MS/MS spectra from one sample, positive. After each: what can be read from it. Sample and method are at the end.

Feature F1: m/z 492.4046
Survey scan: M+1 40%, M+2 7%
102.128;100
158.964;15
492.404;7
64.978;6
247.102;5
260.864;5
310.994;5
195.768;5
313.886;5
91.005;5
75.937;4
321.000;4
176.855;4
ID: Tentatively CCCCCCNC(=O)CCC(C)C1CCC2C3C(O)CC4CC(O)CCC4(C)C3CC(O)C12C or a related isomer (C30H53NO4, [M+H]+). This scan alone may not settle the call. Retention 26.4 min. CE 21.
Structure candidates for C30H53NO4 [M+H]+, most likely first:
CCCCCCNC(=O)CCC(C)C1CCC2C3C(O)CC4CC(O)CCC4(C)C3CC(O)C12C (36%)
CCCCCCNC(=O)CCC(C)C1CCC2C3C(O)C(O)C4CC(O)CCC4(C)C3CCC12C (in silico) (5%)
none of these (59%)
Peak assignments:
492.404: C30H54NO4+ precursor
102.128: C6H16N+

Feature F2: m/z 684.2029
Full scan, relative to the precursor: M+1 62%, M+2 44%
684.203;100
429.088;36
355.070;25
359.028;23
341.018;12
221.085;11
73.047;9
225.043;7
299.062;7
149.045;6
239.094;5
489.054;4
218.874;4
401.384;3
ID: Likely siloxane background ion. Retention 26.4 min. CE 21.

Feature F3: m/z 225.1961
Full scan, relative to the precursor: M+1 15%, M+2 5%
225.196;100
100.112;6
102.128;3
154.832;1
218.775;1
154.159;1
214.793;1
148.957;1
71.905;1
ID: Ion C13H25N2O+, likely [M+H]+ of C13H24N2O; structure open. Retention 26.4 min. CE 21.
Structure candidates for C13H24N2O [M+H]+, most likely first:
Dicyclohexylurea, O=C(NC1CCCCC1)NC1CCCCC1 (38%)
none of these (62%)
Peak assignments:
225.196: C13H25N2O+ precursor
154.159: C10H20N+ (C3H5NO lost)
102.128: C6H16N+
100.112: C6H14N+

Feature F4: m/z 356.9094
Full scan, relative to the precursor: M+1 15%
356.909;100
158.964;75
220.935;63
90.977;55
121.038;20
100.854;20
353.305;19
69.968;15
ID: Likely inorganic or metal-containing ion. Retention 26.4 min. CE 21.

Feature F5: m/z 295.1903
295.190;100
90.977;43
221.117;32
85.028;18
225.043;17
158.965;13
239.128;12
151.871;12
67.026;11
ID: Ion C17H27O4+, likely [M+H]+ of C17H26O4; structure open. The spectrum may be mixed. Retention 26.4 min. CE 21.

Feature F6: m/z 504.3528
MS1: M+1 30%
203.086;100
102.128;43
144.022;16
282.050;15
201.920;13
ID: Candidate ion formulas, none certain: C26H50NO8+ (score 0.59, explains 59%). Under C26H50NO8+: assigned ions: 203.086 C16H11+, 102.128 C6H16N+. Retention 26.4 min. CE 21.

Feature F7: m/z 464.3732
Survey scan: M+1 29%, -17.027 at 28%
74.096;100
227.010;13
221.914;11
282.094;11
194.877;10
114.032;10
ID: Best ion formula, uncertain: C28H50NO4+. This scan alone may not settle the call. Retention 26.4 min. CE 21.
Peak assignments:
74.096: C4H12N+

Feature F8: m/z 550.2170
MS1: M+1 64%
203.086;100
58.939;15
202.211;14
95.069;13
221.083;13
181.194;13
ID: Candidate ion formulas, none certain: C41H28NO+ (score 0.11, explains 48%). Retention 26.4 min. CE 21.

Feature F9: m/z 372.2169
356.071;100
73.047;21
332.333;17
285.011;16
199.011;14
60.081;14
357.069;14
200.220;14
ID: Best ion formula, uncertain: C22H30NO4+. This scan alone may not settle the call. Much of the strong signal is not assigned to this ion. The spectrum may be mixed. Retention 26.4 min. CE 21.

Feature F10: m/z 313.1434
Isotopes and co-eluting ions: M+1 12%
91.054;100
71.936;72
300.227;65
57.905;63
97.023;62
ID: Best ion formula, uncertain: C19H21O4+. Much of the strong signal is not assigned to this ion. Retention 26.4 min. CE 21.

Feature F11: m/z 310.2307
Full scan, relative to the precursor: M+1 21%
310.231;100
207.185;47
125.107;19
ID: Tentatively N,N'-dicyclohexylthiomorpholine-4-carboximidamide, C1CCC(N=C(NC2CCCCC2)N2CCSCC2)CC1 (C17H31N3S, [M+H]+). Retention 26.4 min. CE 21.
Structure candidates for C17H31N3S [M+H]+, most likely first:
N,N'-dicyclohexylthiomorpholine-4-carboximidamide, C1CCC(N=C(NC2CCCCC2)N2CCSCC2)CC1 (57%)
none of these (43%)
Peak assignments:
310.231: C17H32N3S+ precursor
207.185: C13H23N2+
125.107: C7H13N2+

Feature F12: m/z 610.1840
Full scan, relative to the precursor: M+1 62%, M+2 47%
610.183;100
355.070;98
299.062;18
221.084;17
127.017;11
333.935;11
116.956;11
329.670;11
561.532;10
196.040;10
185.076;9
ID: Likely siloxane background ion. This scan alone may not settle the call. Retention 26.4 min. CE 21.

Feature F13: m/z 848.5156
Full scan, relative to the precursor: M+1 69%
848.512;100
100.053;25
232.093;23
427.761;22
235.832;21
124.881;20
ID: Best ion formula, uncertain: C46H74NO13+. This scan alone may not settle the call. Retention 26.4 min. CE 21.

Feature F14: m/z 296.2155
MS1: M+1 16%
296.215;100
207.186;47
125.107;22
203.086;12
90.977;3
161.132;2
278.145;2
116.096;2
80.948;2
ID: Candidate ion formulas, none certain: C16H30N3S+ (score 0.43, explains 51%). Retention 26.4 min. CE 21.

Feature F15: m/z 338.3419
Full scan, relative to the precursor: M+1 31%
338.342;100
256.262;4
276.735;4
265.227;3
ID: Composition C22H44NO+; not identified further. This scan alone may not settle the call. Retention 26.4 min. CE 21.

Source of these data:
Organism: Homo sapiens; human cytomegalovirus
Acquired on: Thermo Orbitrap Exploris 240
Method: positive mode, reversed phase C18
Material: cultured primary fibroblast cells
Treatment: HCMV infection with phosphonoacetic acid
Time: 72 hours post infection
Strain: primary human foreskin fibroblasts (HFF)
Dose: 100 ug/mL
Project: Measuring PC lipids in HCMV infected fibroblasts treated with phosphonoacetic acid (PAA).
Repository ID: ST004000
